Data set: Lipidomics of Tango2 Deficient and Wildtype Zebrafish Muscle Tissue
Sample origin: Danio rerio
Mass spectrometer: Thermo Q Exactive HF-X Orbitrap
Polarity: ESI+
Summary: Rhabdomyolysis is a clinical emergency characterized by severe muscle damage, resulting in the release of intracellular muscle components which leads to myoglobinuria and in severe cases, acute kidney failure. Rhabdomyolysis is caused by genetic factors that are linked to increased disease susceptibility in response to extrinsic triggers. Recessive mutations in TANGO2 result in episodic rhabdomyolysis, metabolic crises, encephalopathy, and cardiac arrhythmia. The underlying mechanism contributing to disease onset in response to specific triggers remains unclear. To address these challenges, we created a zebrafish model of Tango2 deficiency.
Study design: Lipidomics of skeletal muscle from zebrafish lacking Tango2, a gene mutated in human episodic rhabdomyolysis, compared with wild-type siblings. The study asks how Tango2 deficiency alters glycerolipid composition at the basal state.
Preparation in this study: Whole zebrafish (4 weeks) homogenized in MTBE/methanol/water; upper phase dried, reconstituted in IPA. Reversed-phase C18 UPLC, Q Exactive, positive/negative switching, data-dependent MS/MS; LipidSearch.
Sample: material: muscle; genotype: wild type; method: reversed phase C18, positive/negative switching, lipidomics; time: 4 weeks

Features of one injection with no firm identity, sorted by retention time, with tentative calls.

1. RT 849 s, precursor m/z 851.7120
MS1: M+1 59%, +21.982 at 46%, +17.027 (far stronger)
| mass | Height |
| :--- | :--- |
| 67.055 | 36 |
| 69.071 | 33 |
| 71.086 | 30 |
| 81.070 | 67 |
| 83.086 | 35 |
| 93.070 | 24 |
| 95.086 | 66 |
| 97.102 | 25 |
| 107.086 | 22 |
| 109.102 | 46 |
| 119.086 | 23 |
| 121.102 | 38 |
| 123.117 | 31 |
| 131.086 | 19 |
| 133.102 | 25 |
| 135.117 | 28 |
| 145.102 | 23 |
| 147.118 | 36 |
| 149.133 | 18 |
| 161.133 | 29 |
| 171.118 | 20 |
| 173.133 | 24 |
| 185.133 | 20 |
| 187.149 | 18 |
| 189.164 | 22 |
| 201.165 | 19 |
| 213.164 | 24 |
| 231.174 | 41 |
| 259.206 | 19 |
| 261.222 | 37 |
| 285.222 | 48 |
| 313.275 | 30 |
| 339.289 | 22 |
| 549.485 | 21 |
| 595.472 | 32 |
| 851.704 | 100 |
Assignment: Fragments with one fitting formula: 173.133 C13H17+, 171.118 C13H15+, 161.133 C12H17+, 147.118 C11H15+, 145.102 C11H13+, 135.117 C10H15+, 133.102 C10H13+, 131.086 C10H11+, 123.117 C9H15+, 121.102 C9H13+, 119.086 C9H11+, 109.102 C8H13+, 107.086 C8H11+, 97.102 C7H13+, 95.086 C7H11+, 93.070 C7H9+, 83.086 C6H11+, 81.070 C6H9+, 71.086 C5H11+, 69.071 C5H9+, 67.055 C5H7+.

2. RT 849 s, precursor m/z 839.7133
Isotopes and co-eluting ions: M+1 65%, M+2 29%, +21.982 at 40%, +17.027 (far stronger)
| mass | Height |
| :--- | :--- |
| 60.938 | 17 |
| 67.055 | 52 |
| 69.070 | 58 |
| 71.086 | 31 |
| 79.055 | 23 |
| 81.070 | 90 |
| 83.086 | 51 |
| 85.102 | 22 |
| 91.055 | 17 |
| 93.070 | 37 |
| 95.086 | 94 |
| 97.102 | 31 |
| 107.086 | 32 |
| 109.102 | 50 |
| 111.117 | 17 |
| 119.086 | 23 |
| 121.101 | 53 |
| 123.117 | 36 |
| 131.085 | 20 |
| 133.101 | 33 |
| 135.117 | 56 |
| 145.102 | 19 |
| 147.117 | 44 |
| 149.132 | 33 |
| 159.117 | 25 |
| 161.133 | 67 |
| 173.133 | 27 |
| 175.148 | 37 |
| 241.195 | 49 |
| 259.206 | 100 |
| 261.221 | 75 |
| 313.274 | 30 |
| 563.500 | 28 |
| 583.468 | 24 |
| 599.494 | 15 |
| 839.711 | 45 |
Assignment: The ion is C54H95O6+. Likely class: Glycerolipids.
Peak formulas, by exact mass: m/z 839.711 precursor; m/z 313.274 C19H37O3+; m/z 241.195 C18H25+; m/z 175.148 C13H19+; m/z 173.133 C13H17+; m/z 161.133 C12H17+; m/z 159.117 C12H15+; m/z 149.132 C11H17+; m/z 147.117 C11H15+; m/z 145.102 C11H13+; m/z 135.117 C10H15+; m/z 133.101 C10H13+; m/z 131.085 C10H11+; m/z 123.117 C9H15+; m/z 121.101 C9H13+; m/z 119.086 C9H11+; m/z 111.117 C8H15+; m/z 109.102 C8H13+; m/z 107.086 C8H11+; m/z 97.102 C7H13+; m/z 95.086 C7H11+; m/z 93.070 C7H9+; m/z 91.055 C7H7+; m/z 85.102 C6H13+; m/z 83.086 C6H11+; m/z 81.070 C6H9+; m/z 79.055 C6H7+; m/z 71.086 C5H11+; m/z 69.070 C5H9+; m/z 67.055 C5H7+

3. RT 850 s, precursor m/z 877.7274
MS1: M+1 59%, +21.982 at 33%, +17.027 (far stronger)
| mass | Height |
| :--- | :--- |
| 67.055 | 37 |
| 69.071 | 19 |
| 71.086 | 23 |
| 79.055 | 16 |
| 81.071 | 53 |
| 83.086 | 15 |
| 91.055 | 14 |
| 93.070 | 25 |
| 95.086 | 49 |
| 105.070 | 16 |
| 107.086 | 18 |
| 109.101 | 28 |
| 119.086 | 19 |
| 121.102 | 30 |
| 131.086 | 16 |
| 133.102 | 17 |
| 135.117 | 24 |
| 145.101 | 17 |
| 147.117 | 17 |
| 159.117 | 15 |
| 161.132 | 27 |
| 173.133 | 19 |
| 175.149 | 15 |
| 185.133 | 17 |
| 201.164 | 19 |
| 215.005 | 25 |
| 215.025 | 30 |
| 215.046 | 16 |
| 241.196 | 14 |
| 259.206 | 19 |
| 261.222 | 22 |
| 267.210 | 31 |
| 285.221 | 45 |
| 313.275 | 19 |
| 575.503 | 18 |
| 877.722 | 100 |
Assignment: Fragments with one fitting formula: 173.133 C13H17+, 147.117 C11H15+, 135.117 C10H15+, 133.102 C10H13+, 131.086 C10H11+, 121.102 C9H13+, 119.086 C9H11+, 109.101 C8H13+, 107.086 C8H11+, 105.070 C8H9+, 95.086 C7H11+, 93.070 C7H9+, 91.055 C7H7+, 83.086 C6H11+, 81.071 C6H9+, 79.055 C6H7+, 71.086 C5H11+, 69.071 C5H9+, 67.055 C5H7+. Possible markers: 91.055 (benzyl or tropylium).

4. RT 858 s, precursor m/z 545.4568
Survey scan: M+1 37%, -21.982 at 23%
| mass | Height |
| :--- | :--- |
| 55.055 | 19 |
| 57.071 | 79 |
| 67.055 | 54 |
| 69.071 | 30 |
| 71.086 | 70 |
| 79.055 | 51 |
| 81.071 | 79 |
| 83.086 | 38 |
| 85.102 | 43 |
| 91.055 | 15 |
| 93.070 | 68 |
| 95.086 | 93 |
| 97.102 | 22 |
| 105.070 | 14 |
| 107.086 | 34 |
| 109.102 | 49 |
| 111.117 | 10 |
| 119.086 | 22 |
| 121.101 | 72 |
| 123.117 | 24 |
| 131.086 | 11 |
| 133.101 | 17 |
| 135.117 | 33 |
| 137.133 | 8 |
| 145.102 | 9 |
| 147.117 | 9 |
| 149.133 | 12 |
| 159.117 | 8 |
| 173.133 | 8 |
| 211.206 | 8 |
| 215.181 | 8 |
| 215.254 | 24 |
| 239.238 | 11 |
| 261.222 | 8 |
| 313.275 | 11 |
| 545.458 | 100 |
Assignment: Ion formula probably C35H61O4+.
Peak formulas, by exact mass: m/z 545.458 precursor; m/z 313.275 C19H37O3+; m/z 261.222 C18H29O+; m/z 239.238 C16H31O+; m/z 215.181 C16H23+; m/z 211.206 C14H27O+; m/z 173.133 C13H17+; m/z 159.117 C12H15+; m/z 149.133 C11H17+; m/z 147.117 C11H15+; m/z 145.102 C11H13+; m/z 137.133 C10H17+; m/z 135.117 C10H15+; m/z 133.101 C10H13+; m/z 131.086 C10H11+; m/z 123.117 C9H15+; m/z 121.101 C9H13+; m/z 119.086 C9H11+; m/z 111.117 C8H15+; m/z 109.102 C8H13+; m/z 107.086 C8H11+; m/z 105.070 C8H9+; m/z 97.102 C7H13+; m/z 95.086 C7H11+; m/z 93.070 C7H9+; m/z 91.055 C7H7+; m/z 85.102 C6H13+; m/z 83.086 C6H11+; m/z 81.071 C6H9+; m/z 79.055 C6H7+; m/z 71.086 C5H11+; m/z 69.071 C5H9+; m/z 67.055 C5H7+; m/z 57.071 C4H9+; m/z 55.055 C4H7+

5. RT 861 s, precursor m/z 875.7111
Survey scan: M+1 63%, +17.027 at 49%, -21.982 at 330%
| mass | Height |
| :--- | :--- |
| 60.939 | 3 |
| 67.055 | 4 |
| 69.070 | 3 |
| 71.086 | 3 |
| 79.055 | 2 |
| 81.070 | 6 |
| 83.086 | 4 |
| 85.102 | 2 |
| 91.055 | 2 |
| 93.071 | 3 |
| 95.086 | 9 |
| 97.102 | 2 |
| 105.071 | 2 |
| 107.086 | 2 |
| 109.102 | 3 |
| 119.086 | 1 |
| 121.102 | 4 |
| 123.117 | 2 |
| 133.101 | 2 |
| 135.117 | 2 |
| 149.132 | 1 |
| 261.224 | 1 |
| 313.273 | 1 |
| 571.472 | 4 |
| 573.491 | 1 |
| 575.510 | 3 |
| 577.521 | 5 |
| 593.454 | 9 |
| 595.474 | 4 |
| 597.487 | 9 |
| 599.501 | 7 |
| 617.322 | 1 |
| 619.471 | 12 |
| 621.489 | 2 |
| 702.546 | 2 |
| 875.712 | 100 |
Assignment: Ion formula probably C55H96NaO6+.
Peak formulas, by exact mass: m/z 875.712 precursor; m/z 619.471 C39H64NaO4+; m/z 599.501 C37H68NaO4+; m/z 597.487 C37H66NaO4+; m/z 573.491 C37H65O4+; m/z 571.472 C35H64NaO4+; m/z 135.117 C10H15+; m/z 133.101 C10H13+; m/z 123.117 C9H15+; m/z 121.102 C9H13+; m/z 119.086 C9H11+; m/z 109.102 C8H13+; m/z 107.086 C8H11+; m/z 105.071 C8H9+; m/z 97.102 C7H13+; m/z 95.086 C7H11+; m/z 93.071 C7H9+; m/z 91.055 C7H7+; m/z 85.102 C6H13+; m/z 83.086 C6H11+; m/z 81.070 C6H9+; m/z 79.055 C6H7+; m/z 71.086 C5H11+; m/z 69.070 C5H9+; m/z 67.055 C5H7+

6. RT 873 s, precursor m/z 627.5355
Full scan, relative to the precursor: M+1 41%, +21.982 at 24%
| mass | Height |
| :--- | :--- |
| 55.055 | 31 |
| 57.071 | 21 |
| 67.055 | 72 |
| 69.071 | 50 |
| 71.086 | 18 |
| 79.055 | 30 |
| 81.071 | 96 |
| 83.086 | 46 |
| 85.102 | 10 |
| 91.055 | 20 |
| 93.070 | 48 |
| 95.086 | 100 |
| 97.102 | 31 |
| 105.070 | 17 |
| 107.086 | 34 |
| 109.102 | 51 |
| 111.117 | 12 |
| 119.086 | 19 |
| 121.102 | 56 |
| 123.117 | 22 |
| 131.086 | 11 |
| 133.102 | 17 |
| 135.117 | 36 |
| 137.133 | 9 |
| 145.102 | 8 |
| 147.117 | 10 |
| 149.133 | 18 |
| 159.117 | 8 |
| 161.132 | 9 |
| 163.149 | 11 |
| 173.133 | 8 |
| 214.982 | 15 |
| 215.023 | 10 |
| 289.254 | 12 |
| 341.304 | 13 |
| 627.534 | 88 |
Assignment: C41H71O4+; most likely C41H72O5 as [M+H-H2O]+. No structure assigned. Likely class: Glycerolipids.
Peak formulas, by exact mass: m/z 627.534 precursor; m/z 289.254 C20H33O+; m/z 173.133 C13H17+; m/z 163.149 C12H19+; m/z 161.132 C12H17+; m/z 159.117 C12H15+; m/z 149.133 C11H17+; m/z 147.117 C11H15+; m/z 145.102 C11H13+; m/z 137.133 C10H17+; m/z 135.117 C10H15+; m/z 133.102 C10H13+; m/z 131.086 C10H11+; m/z 123.117 C9H15+; m/z 121.102 C9H13+; m/z 119.086 C9H11+; m/z 111.117 C8H15+; m/z 109.102 C8H13+; m/z 107.086 C8H11+; m/z 105.070 C8H9+; m/z 97.102 C7H13+; m/z 95.086 C7H11+; m/z 93.070 C7H9+; m/z 91.055 C7H7+; m/z 85.102 C6H13+; m/z 83.086 C6H11+; m/z 81.071 C6H9+; m/z 79.055 C6H7+; m/z 71.086 C5H11+; m/z 69.071 C5H9+; m/z 67.055 C5H7+; m/z 57.071 C4H9+; m/z 55.055 C4H7+

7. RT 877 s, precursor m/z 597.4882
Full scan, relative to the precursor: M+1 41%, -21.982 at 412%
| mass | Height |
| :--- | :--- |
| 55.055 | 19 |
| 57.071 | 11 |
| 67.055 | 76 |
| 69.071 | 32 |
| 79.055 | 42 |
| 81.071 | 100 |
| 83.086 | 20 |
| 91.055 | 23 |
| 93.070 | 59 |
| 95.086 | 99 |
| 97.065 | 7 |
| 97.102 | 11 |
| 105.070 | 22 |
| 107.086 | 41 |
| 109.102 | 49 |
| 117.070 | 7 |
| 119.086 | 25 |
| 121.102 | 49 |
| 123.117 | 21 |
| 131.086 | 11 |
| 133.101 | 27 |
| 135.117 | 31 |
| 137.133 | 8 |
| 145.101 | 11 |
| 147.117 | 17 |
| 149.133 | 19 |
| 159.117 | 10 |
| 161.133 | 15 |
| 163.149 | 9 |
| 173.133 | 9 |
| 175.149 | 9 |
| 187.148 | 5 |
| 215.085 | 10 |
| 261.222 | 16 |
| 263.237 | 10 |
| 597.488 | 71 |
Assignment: Ion formula probably C39H65O4+.
Peak formulas, by exact mass: m/z 597.488 precursor; m/z 261.222 C18H29O+; m/z 175.149 C13H19+; m/z 173.133 C13H17+; m/z 163.149 C12H19+; m/z 161.133 C12H17+; m/z 159.117 C12H15+; m/z 149.133 C11H17+; m/z 147.117 C11H15+; m/z 145.101 C11H13+; m/z 137.133 C10H17+; m/z 135.117 C10H15+; m/z 133.101 C10H13+; m/z 131.086 C10H11+; m/z 123.117 C9H15+; m/z 121.102 C9H13+; m/z 119.086 C9H11+; m/z 117.070 C9H9+; m/z 109.102 C8H13+; m/z 107.086 C8H11+; m/z 105.070 C8H9+; m/z 97.102 C7H13+; m/z 97.065 C6H9O+; m/z 95.086 C7H11+; m/z 93.070 C7H9+; m/z 91.055 C7H7+; m/z 83.086 C6H11+; m/z 81.071 C6H9+; m/z 79.055 C6H7+; m/z 69.071 C5H9+; m/z 67.055 C5H7+; m/z 57.071 C4H9+; m/z 55.055 C4H7+

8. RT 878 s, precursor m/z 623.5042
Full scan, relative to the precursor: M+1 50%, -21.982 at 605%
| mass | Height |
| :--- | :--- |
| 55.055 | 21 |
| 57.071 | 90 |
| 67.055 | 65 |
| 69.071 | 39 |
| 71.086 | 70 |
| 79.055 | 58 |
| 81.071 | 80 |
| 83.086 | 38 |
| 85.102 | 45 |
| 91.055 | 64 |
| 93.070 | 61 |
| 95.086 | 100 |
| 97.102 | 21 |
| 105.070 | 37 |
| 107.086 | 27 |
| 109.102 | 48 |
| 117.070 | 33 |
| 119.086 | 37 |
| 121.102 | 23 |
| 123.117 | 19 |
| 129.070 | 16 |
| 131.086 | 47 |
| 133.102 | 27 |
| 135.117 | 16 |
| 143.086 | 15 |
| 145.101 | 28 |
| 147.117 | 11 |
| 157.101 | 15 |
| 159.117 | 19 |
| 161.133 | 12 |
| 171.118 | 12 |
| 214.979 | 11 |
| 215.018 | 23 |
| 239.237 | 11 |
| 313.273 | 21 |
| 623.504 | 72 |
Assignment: Ion formula probably C41H67O4+.
Peak formulas, by exact mass: m/z 623.504 precursor; m/z 171.118 C13H15+; m/z 161.133 C12H17+; m/z 159.117 C12H15+; m/z 157.101 C12H13+; m/z 147.117 C11H15+; m/z 145.101 C11H13+; m/z 143.086 C11H11+; m/z 135.117 C10H15+; m/z 133.102 C10H13+; m/z 131.086 C10H11+; m/z 129.070 C10H9+; m/z 123.117 C9H15+; m/z 121.102 C9H13+; m/z 119.086 C9H11+; m/z 117.070 C9H9+; m/z 109.102 C8H13+; m/z 107.086 C8H11+; m/z 105.070 C8H9+; m/z 97.102 C7H13+; m/z 95.086 C7H11+; m/z 93.070 C7H9+; m/z 91.055 C7H7+; m/z 85.102 C6H13+; m/z 83.086 C6H11+; m/z 81.071 C6H9+; m/z 79.055 C6H7+; m/z 71.086 C5H11+; m/z 69.071 C5H9+; m/z 67.055 C5H7+; m/z 57.071 C4H9+; m/z 55.055 C4H7+
